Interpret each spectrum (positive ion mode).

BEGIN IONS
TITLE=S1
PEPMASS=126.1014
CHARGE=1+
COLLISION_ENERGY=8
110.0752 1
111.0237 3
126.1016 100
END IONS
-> Best ion formula, uncertain: C6H12N3+. A better scan would help confirm this. tR 20.0 min.

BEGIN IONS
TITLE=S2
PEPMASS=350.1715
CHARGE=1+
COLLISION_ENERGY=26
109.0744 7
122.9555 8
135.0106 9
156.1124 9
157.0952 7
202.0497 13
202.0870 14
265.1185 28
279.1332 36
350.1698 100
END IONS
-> Low-mass fragments fit 157.0952 C7H13N2O2+. tR 20.0 min.

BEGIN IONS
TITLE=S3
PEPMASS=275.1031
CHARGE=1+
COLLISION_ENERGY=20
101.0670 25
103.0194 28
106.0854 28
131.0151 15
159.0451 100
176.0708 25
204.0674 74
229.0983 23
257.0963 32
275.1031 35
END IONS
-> Mass differences fit CH2O2 to 229.0983. Low-mass fragments fit 106.0854 C4H12NO2+. tR 20.0 min.

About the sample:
Species: Homo sapiens
Mass spectrometer: Agilent 6550 QTOF
Method: HILIC positive mode
Material: follicular fluid
This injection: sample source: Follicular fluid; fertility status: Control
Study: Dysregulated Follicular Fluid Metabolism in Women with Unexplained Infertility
